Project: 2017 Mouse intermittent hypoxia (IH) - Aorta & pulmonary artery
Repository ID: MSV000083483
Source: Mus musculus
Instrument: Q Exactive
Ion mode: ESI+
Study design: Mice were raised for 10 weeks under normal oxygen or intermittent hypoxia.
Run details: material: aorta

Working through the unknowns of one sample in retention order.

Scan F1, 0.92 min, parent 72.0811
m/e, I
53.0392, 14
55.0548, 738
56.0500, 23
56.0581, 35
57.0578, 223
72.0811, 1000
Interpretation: The ion is C4H10N+.
Annotated peaks: 72.0811 precursor; 55.0548 C4H7+ (NH3 lost)

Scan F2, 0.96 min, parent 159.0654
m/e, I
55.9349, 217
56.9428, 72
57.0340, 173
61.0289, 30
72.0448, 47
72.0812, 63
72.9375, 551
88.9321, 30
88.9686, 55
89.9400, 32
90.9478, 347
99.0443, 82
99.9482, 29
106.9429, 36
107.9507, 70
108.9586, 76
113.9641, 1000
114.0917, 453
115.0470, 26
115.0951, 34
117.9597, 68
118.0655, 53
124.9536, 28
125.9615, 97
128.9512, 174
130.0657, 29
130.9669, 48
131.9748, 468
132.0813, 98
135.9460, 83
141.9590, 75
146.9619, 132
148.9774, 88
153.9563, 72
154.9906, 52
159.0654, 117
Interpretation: The ion is C7H11O4+. Possibly formed in the source. Some main peaks are unassigned, so the spectrum may be mixed.

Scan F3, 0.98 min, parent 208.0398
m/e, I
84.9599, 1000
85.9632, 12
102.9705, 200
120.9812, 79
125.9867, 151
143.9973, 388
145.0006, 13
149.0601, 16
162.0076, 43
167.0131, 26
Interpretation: Reads as calcium adduct ion (CaC7H10N3O2+).

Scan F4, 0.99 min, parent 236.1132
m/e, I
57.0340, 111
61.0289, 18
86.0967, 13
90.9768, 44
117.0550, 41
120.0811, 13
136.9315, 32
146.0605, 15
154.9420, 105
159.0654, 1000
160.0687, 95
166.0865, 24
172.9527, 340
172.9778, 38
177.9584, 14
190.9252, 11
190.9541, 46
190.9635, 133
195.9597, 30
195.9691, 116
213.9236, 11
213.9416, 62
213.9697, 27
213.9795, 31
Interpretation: [M+NH4]+ of C9H14O6, probably triacetin, CC(=O)OCC(COC(C)=O)OC(C)=O.
Annotated peaks: 159.0654 C7H11O4+ (C2H7NO2 lost); 117.0550 C5H9O3+; 57.0340 C3H5O+
Ranked candidates for C9H14O6 [M+NH4]+: 72% triacetin, CC(=O)OCC(COC(C)=O)OC(C)=O; 5% 1,1-diacetyloxypropan-2-yl acetate, CC(=O)OC(C)C(OC(C)=O)OC(C)=O; 3% (5-acetyloxy-1,4-dioxan-2-yl)methyl acetate, CC(=O)OCC1COC(OC(C)=O)CO1; 3% 3,3-diacetyloxypropyl acetate, CC(=O)OCCC(OC(C)=O)OC(C)=O; 17% other

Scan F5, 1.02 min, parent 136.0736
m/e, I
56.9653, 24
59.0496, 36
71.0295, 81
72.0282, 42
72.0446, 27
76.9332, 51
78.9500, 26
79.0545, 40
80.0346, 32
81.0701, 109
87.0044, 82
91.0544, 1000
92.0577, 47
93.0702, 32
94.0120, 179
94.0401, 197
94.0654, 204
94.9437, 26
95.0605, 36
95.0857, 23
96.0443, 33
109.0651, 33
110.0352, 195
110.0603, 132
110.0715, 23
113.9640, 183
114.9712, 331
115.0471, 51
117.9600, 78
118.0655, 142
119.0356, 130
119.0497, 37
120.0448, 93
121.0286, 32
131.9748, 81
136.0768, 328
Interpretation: Best ion formula, uncertain: C8H10NO+.
Annotated peaks: 136.0768 precursor; 120.0448 C7H6NO+ (CH4 lost); 118.0655 C8H8N+ (H2O lost); 110.0603 C6H8NO+ (C2H2 lost); 94.0654 C6H8N+ (C2H2O lost); 91.0544 C7H7+ (CH3NO lost); 81.0701 C6H9+ (C2HNO lost)

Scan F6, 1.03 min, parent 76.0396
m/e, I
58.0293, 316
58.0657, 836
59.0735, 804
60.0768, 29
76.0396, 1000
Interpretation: Best ion formula, uncertain: C2H6NO2+.

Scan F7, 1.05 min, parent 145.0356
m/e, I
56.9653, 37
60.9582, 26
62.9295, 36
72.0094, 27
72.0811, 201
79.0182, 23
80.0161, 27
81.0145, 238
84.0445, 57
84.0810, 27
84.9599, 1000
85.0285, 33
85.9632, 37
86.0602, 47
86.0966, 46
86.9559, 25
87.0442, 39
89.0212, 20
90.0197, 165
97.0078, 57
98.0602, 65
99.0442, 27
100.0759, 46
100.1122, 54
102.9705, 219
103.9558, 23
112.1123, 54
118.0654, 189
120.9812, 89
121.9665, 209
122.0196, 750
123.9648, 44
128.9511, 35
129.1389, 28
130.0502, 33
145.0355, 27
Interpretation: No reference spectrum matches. No confident formula. Low-mass fragments fit 84.0445 C4H6NO+.

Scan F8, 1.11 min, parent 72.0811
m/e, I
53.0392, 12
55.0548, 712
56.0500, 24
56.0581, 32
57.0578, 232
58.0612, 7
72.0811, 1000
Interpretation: Best ion formula, uncertain: C4H10N+.
Annotated peaks: 72.0811 precursor; 55.0548 C4H7+ (NH3 lost)

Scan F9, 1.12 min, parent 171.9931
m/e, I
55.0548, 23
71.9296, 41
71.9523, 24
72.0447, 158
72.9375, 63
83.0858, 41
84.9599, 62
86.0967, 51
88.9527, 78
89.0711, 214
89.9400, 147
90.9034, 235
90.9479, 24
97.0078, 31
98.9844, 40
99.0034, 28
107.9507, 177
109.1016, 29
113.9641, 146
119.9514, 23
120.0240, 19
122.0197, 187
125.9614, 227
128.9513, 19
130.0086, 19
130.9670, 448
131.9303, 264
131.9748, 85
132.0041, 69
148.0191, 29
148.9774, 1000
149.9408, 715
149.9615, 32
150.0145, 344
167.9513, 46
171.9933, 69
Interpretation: Reads as inorganic or metal-containing ion.

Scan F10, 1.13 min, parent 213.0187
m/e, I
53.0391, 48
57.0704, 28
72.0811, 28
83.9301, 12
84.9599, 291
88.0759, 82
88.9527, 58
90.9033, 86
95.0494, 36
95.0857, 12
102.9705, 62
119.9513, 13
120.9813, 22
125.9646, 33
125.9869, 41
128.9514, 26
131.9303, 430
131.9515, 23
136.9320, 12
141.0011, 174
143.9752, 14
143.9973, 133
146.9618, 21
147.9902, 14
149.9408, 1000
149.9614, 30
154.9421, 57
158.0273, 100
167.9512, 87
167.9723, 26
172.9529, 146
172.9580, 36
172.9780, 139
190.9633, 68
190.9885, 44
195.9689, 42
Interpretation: Reads as inorganic or metal-containing ion.

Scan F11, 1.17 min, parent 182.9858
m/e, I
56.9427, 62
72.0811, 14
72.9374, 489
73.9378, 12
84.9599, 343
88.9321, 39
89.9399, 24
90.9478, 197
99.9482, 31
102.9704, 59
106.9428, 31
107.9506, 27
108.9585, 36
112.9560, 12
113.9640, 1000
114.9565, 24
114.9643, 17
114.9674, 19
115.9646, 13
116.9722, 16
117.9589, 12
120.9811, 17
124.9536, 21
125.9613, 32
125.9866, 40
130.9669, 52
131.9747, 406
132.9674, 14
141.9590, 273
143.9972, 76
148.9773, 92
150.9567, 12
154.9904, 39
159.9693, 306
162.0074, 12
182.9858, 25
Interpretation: Reads as inorganic or metal-containing ion.

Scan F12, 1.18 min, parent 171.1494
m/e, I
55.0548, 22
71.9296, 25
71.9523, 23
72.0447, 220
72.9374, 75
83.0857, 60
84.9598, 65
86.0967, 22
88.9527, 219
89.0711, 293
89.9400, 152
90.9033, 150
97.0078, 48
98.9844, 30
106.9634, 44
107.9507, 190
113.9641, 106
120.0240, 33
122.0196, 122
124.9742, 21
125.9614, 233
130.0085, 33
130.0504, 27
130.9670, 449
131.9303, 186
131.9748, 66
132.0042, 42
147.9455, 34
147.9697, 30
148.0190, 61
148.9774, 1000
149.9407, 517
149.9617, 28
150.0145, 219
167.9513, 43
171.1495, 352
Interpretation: Best ion formula, uncertain: C9H19N2O+. Some main peaks are unassigned, so the spectrum may be mixed.

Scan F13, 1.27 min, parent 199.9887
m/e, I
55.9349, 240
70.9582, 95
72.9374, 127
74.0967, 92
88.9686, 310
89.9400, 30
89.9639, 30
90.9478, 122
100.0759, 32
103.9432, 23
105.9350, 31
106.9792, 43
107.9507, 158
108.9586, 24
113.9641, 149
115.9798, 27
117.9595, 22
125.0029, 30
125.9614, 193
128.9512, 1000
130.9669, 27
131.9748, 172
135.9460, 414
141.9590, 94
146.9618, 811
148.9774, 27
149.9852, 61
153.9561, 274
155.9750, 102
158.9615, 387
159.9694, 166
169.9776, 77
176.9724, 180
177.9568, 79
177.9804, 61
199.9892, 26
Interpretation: Reads as inorganic or metal-containing ion.

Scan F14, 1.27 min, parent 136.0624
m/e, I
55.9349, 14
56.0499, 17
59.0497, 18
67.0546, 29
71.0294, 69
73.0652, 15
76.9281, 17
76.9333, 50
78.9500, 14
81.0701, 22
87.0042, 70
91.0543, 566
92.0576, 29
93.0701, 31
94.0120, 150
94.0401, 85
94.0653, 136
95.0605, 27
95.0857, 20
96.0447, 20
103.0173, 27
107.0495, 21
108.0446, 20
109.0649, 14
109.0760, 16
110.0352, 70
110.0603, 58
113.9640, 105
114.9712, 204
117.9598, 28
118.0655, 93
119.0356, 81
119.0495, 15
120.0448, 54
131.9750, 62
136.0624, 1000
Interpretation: Best ion formula, uncertain: C5H6N5+.

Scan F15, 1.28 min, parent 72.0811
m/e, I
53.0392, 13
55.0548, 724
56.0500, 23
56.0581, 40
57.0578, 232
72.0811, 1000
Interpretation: The ion is C4H10N+.
Annotated peaks: 72.0811 precursor; 55.0548 C4H7+ (NH3 lost)
